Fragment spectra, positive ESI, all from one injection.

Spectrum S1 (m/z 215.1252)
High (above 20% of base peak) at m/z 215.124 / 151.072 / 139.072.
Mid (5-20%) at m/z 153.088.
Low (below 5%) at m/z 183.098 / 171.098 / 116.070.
[M+H]+ of C7H14N6O2; a weak lead is 2-N,4-N-bis(methoxymethyl)-1,3,5-triazine-2,4,6-triamine, COCNc1nc(N)nc(NCOC)n1 or something close to it. It comes off at 1.3 min.
Ranked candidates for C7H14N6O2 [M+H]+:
  2-N,2-N-bis(methoxymethyl)-1,3,5-triazine-2,4,6-triamine, COCN(COC)c1nc(N)nc(N)n1: 0.30
  2-N,4-N-bis(methoxymethyl)-1,3,5-triazine-2,4,6-triamine, COCNc1nc(N)nc(NCOC)n1: 0.30
  other: 0.40

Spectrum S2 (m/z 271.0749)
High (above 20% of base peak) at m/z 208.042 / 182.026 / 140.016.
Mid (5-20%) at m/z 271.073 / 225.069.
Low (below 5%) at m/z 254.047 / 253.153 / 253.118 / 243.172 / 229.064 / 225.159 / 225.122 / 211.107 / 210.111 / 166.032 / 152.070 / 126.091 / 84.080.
Likely 3-(Cystein-S-yl)paracetamol, CC(=O)Nc1ccc(O)c(SCC(N)C(=O)O)c1 (C11H14N2O4S, [M+H]+). It comes off at 1.4 min.
Assigned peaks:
  271.073 precursor
  254.047 C11H12NO4S+ (NH3 lost)
  225.069 C10H13N2O2S+ (CH2O2 lost)
  208.042 C10H10NO2S+ (CH5NO2 lost)
  182.026 C8H8NO2S+ from *Sc1cc(NC(C)=O)ccc1O
  140.016 C6H6NOS+ (C5H9NO3 lost)
Ranked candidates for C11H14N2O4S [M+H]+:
  3-(Cystein-S-yl)paracetamol, CC(=O)Nc1ccc(O)c(SCC(N)C(=O)O)c1: 0.75
  other: 0.25

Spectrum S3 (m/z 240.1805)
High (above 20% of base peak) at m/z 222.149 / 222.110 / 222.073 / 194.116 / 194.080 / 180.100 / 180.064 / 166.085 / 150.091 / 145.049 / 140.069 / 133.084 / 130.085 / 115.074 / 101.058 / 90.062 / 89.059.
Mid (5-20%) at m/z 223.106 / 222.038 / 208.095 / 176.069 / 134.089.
Ion formula C10H26NO5+; adduct and structure open. This scan alone may not settle the call. It comes off at 1.1 min.

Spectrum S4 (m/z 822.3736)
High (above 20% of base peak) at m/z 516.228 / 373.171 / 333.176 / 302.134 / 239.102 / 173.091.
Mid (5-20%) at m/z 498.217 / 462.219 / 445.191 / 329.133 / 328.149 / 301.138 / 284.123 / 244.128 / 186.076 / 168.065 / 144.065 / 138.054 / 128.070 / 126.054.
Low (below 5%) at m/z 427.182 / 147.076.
Best ion formula, uncertain: C33H56N7O17+. It comes off at 1.3 min.
Assigned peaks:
  516.228 C21H34N5O10+
  498.217 C21H32N5O9+
  445.191 C18H29N4O9+
  373.171 C15H25N4O7+
  333.176 C13H25N4O6+
  329.133 C14H21N2O7+
  244.128 C10H18N3O4+
  239.102 C11H15N2O4+
  186.076 C8H12NO4+
  173.091 C7H13N2O3+
  168.065 C8H10NO3+
  147.076 C5H11N2O3+
  144.065 C6H10NO3+
  138.054 C7H8NO2+
  128.070 C6H10NO2+
  126.054 C6H8NO2+

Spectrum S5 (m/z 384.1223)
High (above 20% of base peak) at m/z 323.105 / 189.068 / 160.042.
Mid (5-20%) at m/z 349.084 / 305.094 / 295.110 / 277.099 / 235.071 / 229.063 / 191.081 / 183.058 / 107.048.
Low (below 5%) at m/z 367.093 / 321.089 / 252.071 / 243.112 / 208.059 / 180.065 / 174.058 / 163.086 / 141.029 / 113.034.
[M+H]+ of C16H21N3O6S; a weak lead is amoxicilloic acid, CC1(C)SC(C(NC(=O)C(N)c2ccc(O)cc2)C(=O)O)NC1C(=O)O or something close to it. It comes off at 1.1 min.
Assigned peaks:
  349.084 C16H17N2O5S+ (H2O + NH3 lost)
  323.105 C15H19N2O4S+ (CH3NO2 lost)
  321.089 C15H17N2O4S+ (CH5NO2 lost)
  305.094 C15H17N2O3S+ (CH5NO3 lost)
  295.110 C14H19N2O3S+ (C2H3NO3 lost)
  277.099 C14H17N2O2S+ (C2H5NO4 lost)
  235.071 C11H11N2O4+ (C5H11NO2S lost)
  229.063 C9H13N2O3S+ (C7H9NO3 lost)
  208.059 C10H10NO4+ (C6H12N2O2S lost)
  191.081 C10H11N2O2+ (C6H11NO4S lost)
  183.058 C8H11N2OS+
  160.042 C6H10NO2S+
  107.048 C7H7O+
Ranked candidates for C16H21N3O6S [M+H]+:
  amoxicilloic acid, CC1(C)SC(C(NC(=O)C(N)c2ccc(O)cc2)C(=O)O)NC1C(=O)O: 0.52
  CC(C)(S)C(N=CC(NC(=O)C(N)c1ccc(O)cc1)C(=O)O)C(=O)O: 0.05
  other: 0.43

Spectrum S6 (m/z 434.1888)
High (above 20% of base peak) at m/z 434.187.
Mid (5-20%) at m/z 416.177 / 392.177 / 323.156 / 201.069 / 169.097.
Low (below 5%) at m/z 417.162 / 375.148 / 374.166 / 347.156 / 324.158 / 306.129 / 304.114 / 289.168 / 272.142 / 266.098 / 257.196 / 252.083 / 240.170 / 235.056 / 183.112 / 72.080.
Tentative formulas, best first: C25H28N3O2S+ (88% of fragment height). Precursor loses H2O to 416.177, C2H2O to 392.177, C2H4O2 to 374.166. By mass alone: 169.097 C8H13N2O2+, 72.080 C4H10N+. It comes off at 1.2 min.

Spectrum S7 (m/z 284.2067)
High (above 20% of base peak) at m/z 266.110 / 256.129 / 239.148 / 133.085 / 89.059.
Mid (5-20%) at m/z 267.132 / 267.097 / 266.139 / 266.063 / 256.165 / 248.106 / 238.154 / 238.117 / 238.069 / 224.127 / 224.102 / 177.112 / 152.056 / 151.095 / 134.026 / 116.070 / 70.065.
Ion C12H30NO6+, likely [M+NH4]+ of C12H26O6; structure open. Likely class: Organooxygen compounds. This scan alone may not settle the call. It comes off at 1.1 min.
Assigned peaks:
  239.148 C10H23O6+ (C2H7N lost)
  151.095 C6H15O4+ (C6H15NO2 lost)
  133.085 C6H13O3+ (C6H17NO3 lost)
  89.059 C4H9O2+ (C8H21NO4 lost)
Ranked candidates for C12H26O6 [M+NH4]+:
  3,6,9,12,15-Pentaoxaheptadecan-1-ol, CCOCCOCCOCCOCCOCCO: 0.49
  other: 0.51

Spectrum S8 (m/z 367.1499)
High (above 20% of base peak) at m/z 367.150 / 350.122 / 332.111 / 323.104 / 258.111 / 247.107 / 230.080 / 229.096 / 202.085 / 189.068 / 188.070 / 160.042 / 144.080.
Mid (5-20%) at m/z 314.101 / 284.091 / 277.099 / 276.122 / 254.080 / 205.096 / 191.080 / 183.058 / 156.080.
Likely Tryptophan 2-C-mannoside, NC(Cc1c(C2OC(CO)C(O)C(O)C2O)[nH]c2ccccc12)C(=O)O or a close isomer (C17H22N2O7, [M+H]+). It comes off at 1.2 min.
Assigned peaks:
  367.150 precursor
  350.122 C17H20NO7+ (NH3 lost)
  332.111 C17H18NO6+ (H2O + NH3 lost)
  314.101 C17H16NO5+ (2 H2O + NH3 lost)
  284.091 C16H14NO4+ (CH9NO3 lost)
  276.122 C15H18NO4+ (C2H5NO3 lost)
  258.111 C15H16NO3+ (C2H7NO4 lost)
  254.080 C15H12NO3+ (C2H11NO4 lost)
  247.107 C13H15N2O3+ (C4H8O4 lost)
  230.080 C13H12NO3+ (C4H11NO4 lost)
  229.096 C13H13N2O2+ (C4H10O5 lost)
  205.096 C11H13N2O2+ (C6H10O5 lost)
  202.085 C12H12NO2+ (C5H11NO5 lost)
  191.080 C10H11N2O2+ (C7H12O5 lost)
  189.068 C15H9+ (C2H14N2O7 lost)
  188.070 C11H10NO2+ (C6H13NO5 lost)
  156.080 C11H10N+
  144.080 C10H10N+
Ranked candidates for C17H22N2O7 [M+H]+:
  Tryptophan 2-C-mannoside, NC(Cc1c(C2OC(CO)C(O)C(O)C2O)[nH]c2ccccc12)C(=O)O: 0.37
  other: 0.63

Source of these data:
Source given for the study: environmental samples
MS platform: LTQ Orbitrap Elite
Latitude and longitude as deposited: 32.55 N, 117.08 W
Material: seawater or river water
Method: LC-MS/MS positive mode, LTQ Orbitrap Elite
Site: Tijuana River
Extract: PPL solid-phase extraction
Setting: river water (Tijuana River)
Study: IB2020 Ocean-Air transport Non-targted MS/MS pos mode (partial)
